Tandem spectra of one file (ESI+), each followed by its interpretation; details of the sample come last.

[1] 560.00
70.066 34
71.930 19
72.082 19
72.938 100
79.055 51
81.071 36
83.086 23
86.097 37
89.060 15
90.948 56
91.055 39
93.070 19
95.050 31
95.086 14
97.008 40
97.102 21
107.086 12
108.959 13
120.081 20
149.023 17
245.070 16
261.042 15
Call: Reads as inorganic or metal-containing ion. A better scan would help confirm this. (p = 0.78). Retention 12.9 min.

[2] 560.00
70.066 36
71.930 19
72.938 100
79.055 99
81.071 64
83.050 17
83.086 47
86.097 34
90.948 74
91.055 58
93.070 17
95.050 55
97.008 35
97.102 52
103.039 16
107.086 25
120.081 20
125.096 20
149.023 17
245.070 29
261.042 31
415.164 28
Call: Reads as inorganic or metal-containing ion. A better scan would help confirm this. (p = 0.78). Retention 12.9 min.

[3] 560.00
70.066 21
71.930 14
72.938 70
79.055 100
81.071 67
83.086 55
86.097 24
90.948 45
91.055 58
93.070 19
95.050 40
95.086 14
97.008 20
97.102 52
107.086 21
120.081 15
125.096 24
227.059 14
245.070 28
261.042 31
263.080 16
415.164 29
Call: Reads as inorganic or metal-containing ion. A better scan would help confirm this. (p = 0.78). Retention 13.0 min.

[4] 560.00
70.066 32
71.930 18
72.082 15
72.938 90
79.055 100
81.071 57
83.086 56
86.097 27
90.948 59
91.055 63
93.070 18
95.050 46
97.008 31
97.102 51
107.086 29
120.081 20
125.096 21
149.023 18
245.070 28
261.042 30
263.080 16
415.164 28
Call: Reads as inorganic or metal-containing ion. A better scan would help confirm this. (p = 0.78). Retention 13.0 min.

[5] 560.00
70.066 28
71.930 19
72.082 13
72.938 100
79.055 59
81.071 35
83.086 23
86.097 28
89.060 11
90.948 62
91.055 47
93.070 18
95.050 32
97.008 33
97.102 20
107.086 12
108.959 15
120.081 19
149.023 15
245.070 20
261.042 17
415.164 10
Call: Reads as inorganic or metal-containing ion. A better scan would help confirm this. (p = 0.78). Retention 13.0 min.

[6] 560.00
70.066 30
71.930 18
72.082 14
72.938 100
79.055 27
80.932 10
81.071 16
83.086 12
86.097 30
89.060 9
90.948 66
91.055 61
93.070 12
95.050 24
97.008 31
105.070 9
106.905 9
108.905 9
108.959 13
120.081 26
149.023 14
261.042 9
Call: Reads as inorganic or metal-containing ion. A better scan would help confirm this. (p = 0.78). Retention 13.0 min.

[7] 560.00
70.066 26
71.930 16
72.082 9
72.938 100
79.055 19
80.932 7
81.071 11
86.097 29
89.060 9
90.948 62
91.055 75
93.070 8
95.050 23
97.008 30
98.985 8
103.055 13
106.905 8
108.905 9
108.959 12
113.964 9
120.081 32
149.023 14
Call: Reads as inorganic or metal-containing ion. A better scan would help confirm this. (p = 0.78). Retention 13.0 min.

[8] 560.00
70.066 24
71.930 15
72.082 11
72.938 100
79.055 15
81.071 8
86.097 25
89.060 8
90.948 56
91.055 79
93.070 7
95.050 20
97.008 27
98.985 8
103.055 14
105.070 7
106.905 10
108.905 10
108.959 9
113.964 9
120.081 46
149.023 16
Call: Reads as inorganic or metal-containing ion. A better scan would help confirm this. (p = 0.78). Retention 13.1 min.

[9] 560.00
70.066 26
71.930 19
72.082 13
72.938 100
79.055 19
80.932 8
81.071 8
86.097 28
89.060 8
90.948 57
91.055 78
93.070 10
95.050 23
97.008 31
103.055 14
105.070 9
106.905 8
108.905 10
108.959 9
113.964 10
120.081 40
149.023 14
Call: Reads as inorganic or metal-containing ion. A better scan would help confirm this. (p = 0.78). Retention 13.1 min.

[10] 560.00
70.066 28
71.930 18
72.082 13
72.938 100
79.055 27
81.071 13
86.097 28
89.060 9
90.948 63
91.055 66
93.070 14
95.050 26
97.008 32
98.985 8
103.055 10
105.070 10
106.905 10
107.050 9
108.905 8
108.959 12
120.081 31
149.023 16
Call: Reads as inorganic or metal-containing ion. A better scan would help confirm this. (p = 0.78). Retention 13.1 min.

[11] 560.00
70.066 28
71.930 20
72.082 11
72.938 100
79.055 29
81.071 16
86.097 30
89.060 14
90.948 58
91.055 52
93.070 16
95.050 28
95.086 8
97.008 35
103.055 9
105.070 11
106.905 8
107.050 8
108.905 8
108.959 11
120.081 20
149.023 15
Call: Reads as inorganic or metal-containing ion. A better scan would help confirm this. (p = 0.78). Retention 13.1 min.

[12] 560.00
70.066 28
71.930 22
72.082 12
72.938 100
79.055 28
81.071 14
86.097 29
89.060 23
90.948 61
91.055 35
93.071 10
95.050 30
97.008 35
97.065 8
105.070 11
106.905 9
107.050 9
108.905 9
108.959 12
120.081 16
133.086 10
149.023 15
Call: Reads as inorganic or metal-containing ion. A better scan would help confirm this. (p = 0.78). Retention 13.1 min.

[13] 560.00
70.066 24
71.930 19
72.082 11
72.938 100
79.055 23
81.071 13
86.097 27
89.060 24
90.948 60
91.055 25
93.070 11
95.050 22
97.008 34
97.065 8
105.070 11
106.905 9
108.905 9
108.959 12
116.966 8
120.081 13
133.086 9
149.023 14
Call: Reads as inorganic or metal-containing ion. A better scan would help confirm this. (p = 0.78). Retention 13.2 min.

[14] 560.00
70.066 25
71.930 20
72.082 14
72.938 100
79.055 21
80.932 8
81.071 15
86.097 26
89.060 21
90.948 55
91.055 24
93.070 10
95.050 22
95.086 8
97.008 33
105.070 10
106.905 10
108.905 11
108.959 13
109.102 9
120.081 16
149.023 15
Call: Reads as inorganic or metal-containing ion. A better scan would help confirm this. (p = 0.78). Retention 13.2 min.

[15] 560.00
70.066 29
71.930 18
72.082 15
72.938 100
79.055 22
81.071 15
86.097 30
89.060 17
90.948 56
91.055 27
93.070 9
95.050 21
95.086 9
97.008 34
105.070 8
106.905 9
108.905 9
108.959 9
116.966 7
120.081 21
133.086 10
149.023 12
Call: Reads as inorganic or metal-containing ion. A better scan would help confirm this. (p = 0.78). Retention 13.2 min.

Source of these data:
Acquired on: Q Exactive
Study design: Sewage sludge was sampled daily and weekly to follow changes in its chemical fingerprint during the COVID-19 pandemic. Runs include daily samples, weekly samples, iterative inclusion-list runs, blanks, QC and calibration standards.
Sample metadata: material: sewage sludge
Project: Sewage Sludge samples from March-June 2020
